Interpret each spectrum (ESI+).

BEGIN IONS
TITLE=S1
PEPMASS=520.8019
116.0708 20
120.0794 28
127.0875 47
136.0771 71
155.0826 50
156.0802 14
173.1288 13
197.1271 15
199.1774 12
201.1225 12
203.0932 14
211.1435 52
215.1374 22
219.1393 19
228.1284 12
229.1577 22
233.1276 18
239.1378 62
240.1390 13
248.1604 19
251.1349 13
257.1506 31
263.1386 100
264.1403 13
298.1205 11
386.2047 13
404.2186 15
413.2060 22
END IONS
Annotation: Fragments with one fitting formula: 156.0802 C11H10N+, 127.0875 C6H11N2O+, 116.0708 C5H10NO2+. No confident formula. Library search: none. Retention 217 s.

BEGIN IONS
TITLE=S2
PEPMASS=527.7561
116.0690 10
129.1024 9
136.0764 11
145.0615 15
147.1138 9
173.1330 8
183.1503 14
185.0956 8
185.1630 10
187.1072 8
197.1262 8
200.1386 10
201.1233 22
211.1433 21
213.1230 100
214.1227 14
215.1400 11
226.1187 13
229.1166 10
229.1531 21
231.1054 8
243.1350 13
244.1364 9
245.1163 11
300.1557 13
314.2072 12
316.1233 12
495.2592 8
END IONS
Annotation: Fragments with one fitting formula: 173.1330 C13H17+, 136.0764 C8H10NO+. No confident formula. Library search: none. Retention 211 s.

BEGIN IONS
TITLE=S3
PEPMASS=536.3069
86.0986 15
110.0710 8 C5H8N3+
115.0856 11 C5H11N2O+
116.0699 8 C5H10NO2+
118.0861 9 C5H12NO2+
120.0801 12
136.0757 94 C8H10NO+
137.0781 14
143.0810 17 C6H11N2O2+
143.1165 11
147.1100 6
159.0930 8
175.1227 7 C11H15N2+
185.1296 12
187.1448 6 C9H19N2O2+
189.1236 20 C8H17N2O3+
195.0875 7 C8H11N4O2+
197.1248 6 C5H17N4O4+
201.1243 6 C9H17N2O3+
215.1386 48 C10H19N2O3+
216.1458 10 C8H18N5O2+
221.1275 24 C12H17N2O2+
249.1598 100 C14H21N2O2+
250.1651 16
260.1607 8 C11H22N3O4+
277.1550 53 C15H21N2O3+
278.1541 6 C19H20NO+
348.1948 22 C23H26NO2+
END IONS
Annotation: Likely formula C26H41N5O7 ([M+H]+, ion C26H42N5O7+). Confidence 0.73. Retention 205 s.

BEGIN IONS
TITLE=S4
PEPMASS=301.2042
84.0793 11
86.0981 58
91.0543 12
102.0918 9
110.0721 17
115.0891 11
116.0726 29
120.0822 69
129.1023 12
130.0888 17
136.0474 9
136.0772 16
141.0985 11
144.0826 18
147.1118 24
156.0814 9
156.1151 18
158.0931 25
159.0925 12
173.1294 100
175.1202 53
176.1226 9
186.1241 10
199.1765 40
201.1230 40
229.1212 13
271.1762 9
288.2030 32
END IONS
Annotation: Fragments with one fitting formula: 156.0814 C11H10N+, 102.0918 C5H12NO+, 91.0543 C7H7+. No confident formula. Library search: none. Retention 214 s.

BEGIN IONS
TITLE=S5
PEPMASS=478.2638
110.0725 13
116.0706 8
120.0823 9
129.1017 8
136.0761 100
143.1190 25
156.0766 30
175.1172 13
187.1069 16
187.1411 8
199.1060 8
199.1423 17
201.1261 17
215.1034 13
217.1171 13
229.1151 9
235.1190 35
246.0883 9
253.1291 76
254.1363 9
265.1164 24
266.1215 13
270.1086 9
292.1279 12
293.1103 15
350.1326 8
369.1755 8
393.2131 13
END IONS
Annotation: Fragments with one fitting formula: 136.0761 C8H10NO+, 116.0706 C5H10NO2+. No confident formula. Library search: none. Retention 208 s.

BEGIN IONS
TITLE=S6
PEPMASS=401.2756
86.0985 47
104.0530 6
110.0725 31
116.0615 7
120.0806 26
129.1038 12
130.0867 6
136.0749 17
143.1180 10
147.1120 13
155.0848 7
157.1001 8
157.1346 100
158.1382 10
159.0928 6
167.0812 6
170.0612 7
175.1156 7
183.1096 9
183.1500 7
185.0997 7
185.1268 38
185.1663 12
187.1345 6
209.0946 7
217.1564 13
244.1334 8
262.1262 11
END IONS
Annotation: Fragments with one fitting formula: 155.0848 C12H11+, 147.1120 C6H15N2O2+, 130.0867 C6H12NO2+. No confident formula. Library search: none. Retention 206 s.

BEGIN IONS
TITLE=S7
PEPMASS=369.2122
86.0971 16 C5H12N+
110.0717 16 C5H8N3+
120.0810 27
129.1045 33
130.0899 15
136.0760 90 C8H10NO+
137.0774 9
143.1174 23 C7H15N2O+
147.1139 29
162.0631 10
169.1340 8 C9H17N2O+
171.1146 12
173.1284 100 C8H17N2O2+
175.0371 8
175.1188 10 C6H15N4O2+
177.0530 29
186.1248 12
187.1436 11 C9H19N2O2+
197.1325 11 C15H17+
201.1236 15 C9H17N2O3+
204.1345 61 C8H18N3O3+
205.1349 13
239.1083 12
243.1522 9
244.0889 8
255.1394 7
316.1692 8
367.1938 24
END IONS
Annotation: Best ion formula, uncertain: C17H29N4O5+. Confidence 0.69. Retention 198 s.

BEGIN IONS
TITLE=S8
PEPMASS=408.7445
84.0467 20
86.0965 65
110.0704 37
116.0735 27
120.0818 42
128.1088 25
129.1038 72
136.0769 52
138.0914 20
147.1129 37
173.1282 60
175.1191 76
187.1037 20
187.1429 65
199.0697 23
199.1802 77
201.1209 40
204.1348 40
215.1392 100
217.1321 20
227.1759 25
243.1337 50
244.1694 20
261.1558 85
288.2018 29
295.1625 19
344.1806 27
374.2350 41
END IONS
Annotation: Fragments with one fitting formula: 86.0965 C5H12N+. No confident formula. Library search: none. Retention 202 s.

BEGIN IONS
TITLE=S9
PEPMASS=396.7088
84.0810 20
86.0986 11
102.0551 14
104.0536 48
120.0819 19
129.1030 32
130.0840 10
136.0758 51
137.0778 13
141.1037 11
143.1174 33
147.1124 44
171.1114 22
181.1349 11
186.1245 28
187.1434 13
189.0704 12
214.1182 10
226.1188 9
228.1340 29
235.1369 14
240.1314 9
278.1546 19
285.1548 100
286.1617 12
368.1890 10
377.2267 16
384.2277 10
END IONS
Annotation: Fragments with one fitting formula: 129.1030 C6H13N2O+, 102.0551 C4H8NO2+, 84.0810 C5H10N+. No confident formula. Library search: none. Retention 207 s.

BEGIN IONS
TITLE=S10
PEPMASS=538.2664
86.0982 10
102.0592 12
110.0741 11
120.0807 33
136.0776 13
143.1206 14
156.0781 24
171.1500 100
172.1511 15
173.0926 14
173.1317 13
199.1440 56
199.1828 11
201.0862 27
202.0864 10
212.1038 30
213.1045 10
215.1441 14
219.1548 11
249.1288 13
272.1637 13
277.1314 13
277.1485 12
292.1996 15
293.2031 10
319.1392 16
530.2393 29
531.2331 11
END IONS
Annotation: Fragments with one fitting formula: 171.1500 C9H19N2O+. No confident formula. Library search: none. Retention 211 s.

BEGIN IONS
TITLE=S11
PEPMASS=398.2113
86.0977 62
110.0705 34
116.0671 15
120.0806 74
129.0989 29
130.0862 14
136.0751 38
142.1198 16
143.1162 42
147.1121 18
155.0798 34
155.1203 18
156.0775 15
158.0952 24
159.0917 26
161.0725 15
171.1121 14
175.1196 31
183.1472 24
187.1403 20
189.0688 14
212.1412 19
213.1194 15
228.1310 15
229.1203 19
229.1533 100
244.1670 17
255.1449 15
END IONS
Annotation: Fragments with one fitting formula: 147.1121 C6H15N2O2+. No confident formula. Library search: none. Retention 213 s.

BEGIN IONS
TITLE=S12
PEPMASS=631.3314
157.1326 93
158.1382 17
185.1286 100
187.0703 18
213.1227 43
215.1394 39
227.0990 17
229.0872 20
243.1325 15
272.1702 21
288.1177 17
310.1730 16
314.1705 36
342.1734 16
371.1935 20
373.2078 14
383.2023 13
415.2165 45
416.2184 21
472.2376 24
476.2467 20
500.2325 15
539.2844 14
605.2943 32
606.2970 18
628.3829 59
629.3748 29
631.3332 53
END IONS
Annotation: No confident formula. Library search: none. Retention 198 s.

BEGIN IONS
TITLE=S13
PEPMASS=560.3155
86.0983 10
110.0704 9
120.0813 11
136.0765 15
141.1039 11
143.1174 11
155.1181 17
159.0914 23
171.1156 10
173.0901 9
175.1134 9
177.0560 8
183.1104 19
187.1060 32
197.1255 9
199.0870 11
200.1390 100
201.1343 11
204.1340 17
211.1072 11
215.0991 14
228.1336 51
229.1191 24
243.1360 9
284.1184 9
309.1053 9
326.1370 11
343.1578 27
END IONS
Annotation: Fragments with one fitting formula: 155.1181 C8H15N2O+, 136.0765 C8H10NO+. No confident formula. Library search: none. Retention 203 s.

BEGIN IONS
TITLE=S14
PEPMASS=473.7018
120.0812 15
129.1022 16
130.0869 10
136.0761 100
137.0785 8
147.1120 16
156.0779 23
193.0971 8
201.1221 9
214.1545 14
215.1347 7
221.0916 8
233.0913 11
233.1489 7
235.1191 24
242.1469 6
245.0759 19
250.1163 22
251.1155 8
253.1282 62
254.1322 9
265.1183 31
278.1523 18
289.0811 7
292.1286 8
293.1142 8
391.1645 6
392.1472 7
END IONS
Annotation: Fragments with one fitting formula: 147.1120 C6H15N2O2+, 136.0761 C8H10NO+, 130.0869 C6H12NO2+. No confident formula. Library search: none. Retention 208 s.

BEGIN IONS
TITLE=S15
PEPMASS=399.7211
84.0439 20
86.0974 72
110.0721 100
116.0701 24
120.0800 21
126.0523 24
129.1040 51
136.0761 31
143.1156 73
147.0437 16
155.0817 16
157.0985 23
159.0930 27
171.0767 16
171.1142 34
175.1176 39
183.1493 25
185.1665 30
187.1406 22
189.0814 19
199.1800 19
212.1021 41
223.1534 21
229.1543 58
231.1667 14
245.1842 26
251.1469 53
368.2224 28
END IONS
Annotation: Fragments with one fitting formula: 136.0761 C8H10NO+, 116.0701 C5H10NO2+, 86.0974 C5H12N+, 84.0439 C4H6NO+. No confident formula. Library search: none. Retention 219 s.

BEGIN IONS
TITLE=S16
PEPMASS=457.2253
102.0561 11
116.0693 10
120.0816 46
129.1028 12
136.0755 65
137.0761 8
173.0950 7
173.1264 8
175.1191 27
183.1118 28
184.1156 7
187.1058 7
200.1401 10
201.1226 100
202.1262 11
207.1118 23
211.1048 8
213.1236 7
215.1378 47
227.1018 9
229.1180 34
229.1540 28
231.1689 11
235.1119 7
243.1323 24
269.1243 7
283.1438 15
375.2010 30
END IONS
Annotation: Fragments with one fitting formula: 129.1028 C6H13N2O+, 116.0693 C5H10NO2+. No confident formula. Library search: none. Retention 201 s.

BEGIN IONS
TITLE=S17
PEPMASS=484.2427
84.0467 26
86.0982 45
110.0714 74 C5H8N3+
120.0811 49
129.1032 57
130.0878 31
136.0767 81
145.0268 20
146.1626 21
147.0416 26 C7H5N3O+•
147.1123 23 C6H15N2O2+
157.1324 25 C8H17N2O+
158.0915 32 C6H12N3O2+
159.0902 27 C10H11N2+
163.0396 33 C9H7O3+
173.1281 18 C8H17N2O2+
177.0541 100 C10H9O3+
183.1491 24 C10H19N2O+
187.1032 18
187.1438 79 C9H19N2O2+
189.0835 18
213.0875 18 C9H13N2O4+
215.1360 24
220.0963 31 C12H14NO3+
229.1560 44 C14H19N3+•
234.1081 77 C8H16N3O5+
235.1058 20 C12H15N2O3+
244.0916 25 C9H14N3O5+
END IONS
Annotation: Composition C26H34N3O6+; not identified further. This scan alone may not settle the call. Confidence 0.90. Retention 217 s.

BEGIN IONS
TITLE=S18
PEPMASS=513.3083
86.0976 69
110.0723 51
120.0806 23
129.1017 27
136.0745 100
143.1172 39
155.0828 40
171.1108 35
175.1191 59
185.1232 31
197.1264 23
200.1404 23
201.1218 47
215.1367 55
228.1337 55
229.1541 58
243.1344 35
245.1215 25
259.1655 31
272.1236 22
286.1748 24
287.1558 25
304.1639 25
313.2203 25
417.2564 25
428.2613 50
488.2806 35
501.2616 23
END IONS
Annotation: No confident formula. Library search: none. Retention 211 s.

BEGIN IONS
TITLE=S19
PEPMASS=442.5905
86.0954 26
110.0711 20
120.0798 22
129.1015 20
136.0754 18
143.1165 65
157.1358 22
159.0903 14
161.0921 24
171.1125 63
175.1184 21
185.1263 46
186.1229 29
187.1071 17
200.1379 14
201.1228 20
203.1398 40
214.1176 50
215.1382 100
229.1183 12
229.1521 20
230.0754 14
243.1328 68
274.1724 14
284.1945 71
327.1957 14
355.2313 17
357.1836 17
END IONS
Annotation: Fragments with one fitting formula: 86.0954 C5H12N+. No confident formula. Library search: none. Retention 200 s.

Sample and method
Sample origin: Mus musculus
Acquired on: maXis
Method: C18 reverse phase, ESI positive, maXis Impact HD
Treatment: gavage of Glycocholic acid
Background: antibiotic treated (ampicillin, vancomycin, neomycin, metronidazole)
Health: healthy
Extract: methanol-water (7:3)
Material: ileum
Study: Antibiotic Mice All Tissue
